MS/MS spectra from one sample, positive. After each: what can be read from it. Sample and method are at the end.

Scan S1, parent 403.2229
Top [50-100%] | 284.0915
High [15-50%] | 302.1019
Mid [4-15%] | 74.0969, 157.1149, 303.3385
Best ion formula, uncertain: C22H31N2O5+. Some main peaks are unassigned, so the spectrum may be mixed. Retention 6.9 min.

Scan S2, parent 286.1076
Top [50-100%] | 268.0966 [C16H14NO3+ (H2O lost)]
High [15-50%] | 286.1062 [precursor]
Mid [4-15%] | 54.9748, 103.8881, 220.1140, 268.0641
Likely formula C16H15NO4 ([M+H]+, ion C16H16NO4+). Estimated probability 0.77. Retention 8.1 min.
Ranked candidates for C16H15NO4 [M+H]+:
  Coumarin 343, O=C(O)c1cc2cc3c4c(c2oc1=O)CCCN4CCC3 (47%)
  none of these (53%)

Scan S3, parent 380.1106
Top [50-100%] | 312.1229 [C18H18NO4+ (CHNaO2 lost)], 334.1046 [C18H17NNaO4+ (CH2O2 lost)]
High [15-50%] | 284.0904 [C14H15NNaO4+ (C5H4O2 lost)]
Mid [4-15%] | 240.1018 [C15H14NO2+ (C4H5NaO4 lost)], 304.7452
Likely formula C19H19NO6 ([M+Na]+, ion C19H19NNaO6+). This ion alone may not settle the call. Estimated probability 0.77. Retention 9.0 min.

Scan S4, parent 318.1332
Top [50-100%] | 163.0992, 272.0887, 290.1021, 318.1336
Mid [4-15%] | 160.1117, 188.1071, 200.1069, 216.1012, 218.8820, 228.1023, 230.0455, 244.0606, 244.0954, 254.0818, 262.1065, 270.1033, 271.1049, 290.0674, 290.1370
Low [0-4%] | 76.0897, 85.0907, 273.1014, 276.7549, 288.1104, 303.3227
Likely formula C17H19NO5 ([M+H]+, ion C17H20NO5+). Retention 9.0 min.

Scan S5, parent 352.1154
Top [50-100%] | 352.1164 [precursor]
High [15-50%] | 334.1058 [C18H17NNaO4+ (H2O lost)]
Mid [4-15%] | 75.9303, 94.9426, 219.1117, 219.1366
Best ion formula, uncertain: C18H19NNaO5+. Estimated probability 0.79. Retention 9.2 min.

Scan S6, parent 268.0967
Top [50-100%] | 268.0966 [precursor]
High [15-50%] | 212.1079 [C14H14NO+ (C2O2 lost)]
Mid [4-15%] | 184.1119 [C13H14N+ (C3O3 lost)]
Low [0-4%] | 70.0906
Ion formula C16H14NO3+; adduct and structure open. Estimated probability 0.92. Retention 10.0 min.
Ranked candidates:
  Coumarin 343, O=C(O)c1cc2cc3c4c(c2oc1=O)CCCN4CCC3 as [M+H-H2O]+ (30%)
  1-(4-methoxyphenyl)-4-phenylazetidine-2,3-dione, COc1ccc(N2C(=O)C(=O)C2c2ccccc2)cc1 as [M+H]+ (4%)
  none of these (66%)

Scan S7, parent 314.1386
Top [50-100%] | 268.0968 [C16H14NO3+ (C2H6O lost)]
High [15-50%] | 286.1074 [C16H16NO4+ (C2H4 lost)]
Mid [4-15%] | 217.2533
Low [0-4%] | 67.0549, 121.0605, 185.8034, 212.1062, 230.1631, 268.1212, 268.1312, 303.3338
Likely Coumarin 314, CCOC(=O)c1cc2cc3c4c(c2oc1=O)CCCN4CCC3 (C18H19NO4, [M+H]+). Likely class: Coumarins and derivatives. Estimated probability 0.88. Retention 10.1 min.
Ranked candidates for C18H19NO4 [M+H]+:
  Coumarin 314, CCOC(=O)c1cc2cc3c4c(c2oc1=O)CCCN4CCC3 (88%)
  none of these (12%)

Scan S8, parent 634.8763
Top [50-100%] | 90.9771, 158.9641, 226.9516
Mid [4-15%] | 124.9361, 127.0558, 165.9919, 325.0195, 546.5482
Likely inorganic or metal-containing ion. Estimated probability 0.80. Retention 10.4 min.

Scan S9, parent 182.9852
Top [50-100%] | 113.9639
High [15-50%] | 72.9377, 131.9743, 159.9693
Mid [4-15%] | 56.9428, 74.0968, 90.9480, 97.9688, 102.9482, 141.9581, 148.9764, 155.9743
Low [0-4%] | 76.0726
Likely inorganic or metal-containing ion. Estimated probability 0.80. Retention 10.7 min.

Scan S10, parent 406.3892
Top [50-100%] | 74.0971 [C4H12N+]
Mid [4-15%] | 57.0707 [C4H9+], 176.8056, 218.9971
Best ion formula, uncertain: C23H52NO4+. Estimated probability 0.59. Retention 10.8 min.

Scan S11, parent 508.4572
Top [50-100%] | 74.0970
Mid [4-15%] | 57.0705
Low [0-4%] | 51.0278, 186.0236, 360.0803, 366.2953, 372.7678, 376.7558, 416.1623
Small ions: 74.0970 C4H12N+, 57.0705 C4H9+. Retention 10.9 min.

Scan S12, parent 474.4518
Top [50-100%] | 74.0970
Mid [4-15%] | 57.0706 [C4H9+], 217.0933
Low [0-4%] | 77.0295, 217.0679, 303.3323
Best ion formula, uncertain: C28H60NO4+. A better scan would help confirm this. Estimated probability 0.80. Retention 11.4 min.

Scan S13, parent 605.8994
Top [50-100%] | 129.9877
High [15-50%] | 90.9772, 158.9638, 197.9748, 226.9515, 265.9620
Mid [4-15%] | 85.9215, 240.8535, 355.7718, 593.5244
Likely inorganic or metal-containing ion. Estimated probability 0.80. Retention 13.0 min.

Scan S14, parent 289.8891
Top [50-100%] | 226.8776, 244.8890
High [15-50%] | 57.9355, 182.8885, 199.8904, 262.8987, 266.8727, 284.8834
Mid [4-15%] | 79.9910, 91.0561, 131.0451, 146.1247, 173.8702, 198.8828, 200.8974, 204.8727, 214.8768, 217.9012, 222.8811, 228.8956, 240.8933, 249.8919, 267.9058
Likely inorganic or metal-containing ion. Estimated probability 0.80. Retention 14.0 min.

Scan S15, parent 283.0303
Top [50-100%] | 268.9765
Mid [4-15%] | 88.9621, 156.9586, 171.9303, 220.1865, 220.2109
Likely inorganic or metal-containing ion. Estimated probability 0.65. Retention 14.0 min.

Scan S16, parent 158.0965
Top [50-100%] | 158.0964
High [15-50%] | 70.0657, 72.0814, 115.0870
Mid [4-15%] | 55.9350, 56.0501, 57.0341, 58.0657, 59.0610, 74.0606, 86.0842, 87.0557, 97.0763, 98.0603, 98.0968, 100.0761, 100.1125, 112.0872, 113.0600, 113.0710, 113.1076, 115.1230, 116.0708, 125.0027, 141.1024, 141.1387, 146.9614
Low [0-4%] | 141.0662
Best ion formula, uncertain: C11H12N+. Retention 14.1 min.

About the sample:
Instrument: Q Exactive HF
Preparation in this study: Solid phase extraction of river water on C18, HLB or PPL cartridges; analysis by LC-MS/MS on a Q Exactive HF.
Run type: pooled QC
Study: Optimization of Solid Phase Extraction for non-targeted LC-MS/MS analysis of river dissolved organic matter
